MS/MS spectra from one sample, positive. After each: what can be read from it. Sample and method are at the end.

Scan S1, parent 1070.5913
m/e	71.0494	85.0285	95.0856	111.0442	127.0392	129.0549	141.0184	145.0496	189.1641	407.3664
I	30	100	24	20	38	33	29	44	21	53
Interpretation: Likely formula C54H84O20 ([M+NH4]+, ion C54H88NO20+). Likely class: Prenol lipids. Confidence 0.77. Observed at 4.6 min.
Fragment ions: 407.3664 = C30H47+; 189.1641 = C14H21+; 145.0496 = C6H9O4+; 141.0184 = C6H5O4+; 129.0549 = C6H9O3+; 127.0392 = C6H7O3+; 111.0442 = C6H7O2+; 95.0856 = C7H11+; 85.0285 = C4H5O2+; 71.0494 = C4H7O+

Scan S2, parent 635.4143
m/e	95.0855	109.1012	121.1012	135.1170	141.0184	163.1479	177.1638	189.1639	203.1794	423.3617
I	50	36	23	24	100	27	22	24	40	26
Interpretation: Likely formula C36H58O9 ([M+H]+, ion C36H59O9+). Confidence 0.89. Observed at 4.7 min.
Fragment ions: 423.3617 = C30H47O+; 203.1794 = C15H23+; 189.1639 = C14H21+; 177.1638 = C13H21+; 163.1479 = C12H19+; 141.0184 = C6H5O4+; 135.1170 = C10H15+; 121.1012 = C9H13+; 109.1012 = C8H13+; 95.0855 = C7H11+
Structure candidates for C36H58O9 [M+H]+, most likely first: 17% soyasapogenol B 3-O-beta-glucuronide, CC1(C)CC(O)C2(C)CCC3(C)C(=CCC4C5(C)CCC(OC6OC(C(=O)O)C(O)C(O)C6O)C(C)(CO)C5CCC43C)C2C1; 83% none of these

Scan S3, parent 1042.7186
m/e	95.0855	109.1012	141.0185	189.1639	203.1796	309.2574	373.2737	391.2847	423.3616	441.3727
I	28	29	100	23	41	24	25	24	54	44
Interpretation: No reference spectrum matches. No formula scored well. By mass alone: 141.0185 C6H5O4+, 109.1012 C8H13+, 95.0855 C7H11+. Observed at 4.7 min.

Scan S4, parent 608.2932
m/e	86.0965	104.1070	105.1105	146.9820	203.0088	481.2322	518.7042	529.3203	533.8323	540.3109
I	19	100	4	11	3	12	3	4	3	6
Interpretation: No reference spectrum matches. No formula scored well. By mass alone: 104.1070 C5H14NO+, 86.0965 C5H12N+. Commonly read as 104.1070 (choline), 86.0965 (leucine or isoleucine immonium), though other structures fit. Observed at 4.9 min.

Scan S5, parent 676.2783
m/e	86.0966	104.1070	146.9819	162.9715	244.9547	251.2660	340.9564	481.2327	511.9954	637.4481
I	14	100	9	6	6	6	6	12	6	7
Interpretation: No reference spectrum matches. No formula scored well. By mass alone: 104.1070 C5H14NO+, 86.0966 C5H12N+. Commonly read as 104.1070 (choline), though other structures fit. Observed at 4.9 min.

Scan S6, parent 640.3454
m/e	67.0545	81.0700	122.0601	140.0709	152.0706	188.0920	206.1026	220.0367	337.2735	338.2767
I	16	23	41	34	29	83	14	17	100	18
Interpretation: Likely formula C29H54NO12P ([M+H]+, ion C29H55NO12P+). Confidence 0.88. Observed at 4.9 min.
Fragment ions: 337.2735 = C21H37O3+; 220.0367 = C7H11NO5P+; 206.1026 = C8H16NO5+; 188.0920 = C8H14NO4+; 152.0706 = C8H10NO2+; 140.0709 = C7H10NO2+; 122.0601 = C7H8NO+; 81.0700 = C6H9+; 67.0545 = C5H7+
Structure candidates for C29H54NO12P [M+H]+, most likely first: 39% CCCCCC=CCC=CCCCCCCCC(=O)OCC(O)COP(=O)(O)OCCNCC1(O)OCC(O)C(O)C1O; 27% CCCCCC=CCC=CCCCCCCCC(=O)OC(CO)COP(=O)(O)OCCNCC1(O)OCC(O)C(O)C1O; 6% Hexosyl LPE 18:2, CCCCCC=CCC=CCCCCCCCC(=O)OC(CO)COP(=O)(O)OCCNC1OC(CO)C(O)C(O)C1O; 28% none of these

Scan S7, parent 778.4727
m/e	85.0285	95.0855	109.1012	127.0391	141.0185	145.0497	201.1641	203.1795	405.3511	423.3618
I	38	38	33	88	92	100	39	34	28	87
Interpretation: Tentative composition C42H68NO12+. Confidence 0.67. Observed at 5.0 min.
Fragment ions: 423.3618 = C30H47O+; 405.3511 = C30H45+; 203.1795 = C15H23+; 201.1641 = C15H21+; 145.0497 = C6H9O4+; 141.0185 = C6H5O4+; 127.0391 = C6H7O3+; 109.1012 = C8H13+; 95.0855 = C7H11+; 85.0285 = C4H5O2+

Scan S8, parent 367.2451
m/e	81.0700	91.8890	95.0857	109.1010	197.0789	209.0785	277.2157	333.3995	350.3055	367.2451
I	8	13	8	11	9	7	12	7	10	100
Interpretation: Tentative composition C19H36NaO5+. This ion alone may not settle the call. Observed at 5.0 min.

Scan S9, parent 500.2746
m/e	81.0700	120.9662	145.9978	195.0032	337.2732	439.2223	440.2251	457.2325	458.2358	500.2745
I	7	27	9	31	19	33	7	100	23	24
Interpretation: Tentatively the lipid LPE 18:2 (C23H44NO7P, [M+Na]+). Confidence 0.51. Observed at 5.1 min.
Fragment ions: 500.2745 = precursor; 457.2325 = C21H39NaO7P+ (loss of C2H5N); 439.2223 = C21H37NaO6P+ (loss of C2H7NO); 337.2732 = C21H37O3+; 195.0032 = C3H9NaO6P+; 145.9978 = C2H6NNaO3P+; 81.0700 = C6H9+

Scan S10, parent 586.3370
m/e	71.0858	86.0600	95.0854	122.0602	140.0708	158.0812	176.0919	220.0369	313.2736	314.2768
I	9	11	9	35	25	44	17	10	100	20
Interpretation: Likely formula C26H52NO11P ([M+H]+, ion C26H53NO11P+). Confidence 0.70. Observed at 5.2 min.
Fragment ions: 313.2736 = C19H37O3+; 220.0369 = C7H11NO5P+; 176.0919 = C7H14NO4+; 158.0812 = C7H12NO3+; 140.0708 = C7H10NO2+; 122.0602 = C7H8NO+; 95.0854 = C7H11+; 86.0600 = C4H8NO+; 71.0858 = C5H11+

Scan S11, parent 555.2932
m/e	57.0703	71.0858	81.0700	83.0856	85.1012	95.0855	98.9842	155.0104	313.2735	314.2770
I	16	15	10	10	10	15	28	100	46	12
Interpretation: Probably LPI 16:0, C25H49O12P, as [M+H-H2O]+. Confidence 0.82. Observed at 5.3 min.
Fragment ions: 313.2735 = C19H37O3+; 155.0104 = C3H8O5P+; 98.9842 = H4O4P+; 95.0855 = C7H11+; 85.1012 = C6H13+; 83.0856 = C6H11+; 81.0700 = C6H9+; 71.0858 = C5H11+; 57.0703 = C4H9+

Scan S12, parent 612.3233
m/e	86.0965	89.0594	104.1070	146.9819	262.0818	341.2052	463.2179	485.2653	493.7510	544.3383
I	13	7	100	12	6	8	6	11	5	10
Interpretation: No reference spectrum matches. No formula scored well. By mass alone: 104.1070 C5H14NO+, 89.0594 C4H9O2+, 86.0965 C5H12N+. Commonly read as 104.1070 (choline), though other structures fit. Observed at 5.4 min.

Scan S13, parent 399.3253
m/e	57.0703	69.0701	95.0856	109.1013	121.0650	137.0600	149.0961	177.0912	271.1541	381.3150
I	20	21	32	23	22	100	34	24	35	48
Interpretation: Likely formula C27H42O2 ([M+H]+, ion C27H43O2+). Confidence 0.76. Observed at 5.5 min.
Fragment ions: 381.3150 = C27H41O+ (loss of H2O); 177.0912 = C11H13O2+; 149.0961 = C10H13O+; 137.0600 = C8H9O2+; 121.0650 = C8H9O+; 109.1013 = C8H13+; 95.0856 = C7H11+; 69.0701 = C5H9+; 57.0703 = C4H9+
Structure candidates for C27H42O2 [M+H]+, most likely first: 42% CC(C)=CCCC(C)=CCCC(C)CCCC1(C)CCc2cc(O)cc(C)c2O1; 58% none of these

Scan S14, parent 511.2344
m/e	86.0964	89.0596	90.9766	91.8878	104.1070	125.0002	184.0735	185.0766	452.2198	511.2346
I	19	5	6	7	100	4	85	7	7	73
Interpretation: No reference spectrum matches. No formula scored well. By mass alone: 104.1070 C5H14NO+, 89.0596 C4H9O2+, 86.0964 C5H12N+. Commonly read as 104.1070 (choline), though other structures fit. Observed at 5.5 min.

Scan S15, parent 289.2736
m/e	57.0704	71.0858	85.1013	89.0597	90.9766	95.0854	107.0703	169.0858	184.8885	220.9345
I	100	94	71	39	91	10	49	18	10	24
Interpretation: Likely formula C17H36O3 ([M+H]+, ion C17H37O3+). Likely class: Organooxygen compounds. A better scan would help confirm this. Confidence 0.91. Observed at 6.2 min.
Fragment ions: 107.0703 = C4H11O3+; 95.0854 = C7H11+; 85.1013 = C6H13+; 71.0858 = C5H11+; 57.0704 = C4H9+
Structure candidates for C17H36O3 [M+H]+, most likely first: 27% 2-(2-tridecoxyethoxy)ethanol, CCCCCCCCCCCCCOCCOCCO; 4% 2-[2-(11-methyldodecoxy)ethoxy]ethanol, CC(C)CCCCCCCCCCOCCOCCO; 69% none of these

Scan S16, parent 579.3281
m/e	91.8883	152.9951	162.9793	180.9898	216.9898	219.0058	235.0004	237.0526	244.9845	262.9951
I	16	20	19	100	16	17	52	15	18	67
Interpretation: Likely formula C28H51O10P ([M+H]+, ion C28H52O10P+). Confidence 0.83. Observed at 6.7 min.
Fragment ions: 262.9951 = C8H8O8P+; 244.9845 = C8H6O7P+; 237.0526 = C8H14O6P+; 235.0004 = C7H8O7P+; 219.0058 = C7H8O6P+; 216.9898 = C7H6O6P+; 180.9898 = C4H6O6P+; 162.9793 = C4H4O5P+; 152.9951 = C3H6O5P+
Structure candidates for C28H51O10P [M+H]+, most likely first: 18% CCCCOC(=O)CC(C(=O)OCCCC)P(=O)(OCCCC)C(CC(=O)OCCCC)C(=O)OCCCC (in silico); 82% none of these

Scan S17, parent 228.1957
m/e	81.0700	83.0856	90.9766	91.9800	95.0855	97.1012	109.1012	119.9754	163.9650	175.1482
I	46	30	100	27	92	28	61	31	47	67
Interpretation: The ion is C13H26NO2+. Confidence 1.00. Observed at 7.1 min.
Fragment ions: 175.1482 = C13H19+ (loss of 2 H2O + NH3); 109.1012 = C8H13+; 97.1012 = C7H13+; 95.0855 = C7H11+; 83.0856 = C6H11+; 81.0700 = C6H9+

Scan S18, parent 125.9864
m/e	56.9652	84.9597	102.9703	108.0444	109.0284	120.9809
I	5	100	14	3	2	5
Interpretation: Reads as calcium adduct ion (CaC3H4NO2+). Confidence 0.65. Observed at 9.0 min.

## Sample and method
Species: Homo sapiens
MS platform: Q Exactive
Study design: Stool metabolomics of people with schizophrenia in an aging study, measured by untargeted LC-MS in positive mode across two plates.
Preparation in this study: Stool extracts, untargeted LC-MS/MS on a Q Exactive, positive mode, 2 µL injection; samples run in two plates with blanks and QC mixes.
Material: stool
Method: positive mode, Q Exactive
Clinical group: schizophrenia
Project: Schizophrenia and aging study
Keywords: Metabolomics, Stool, LC/MS
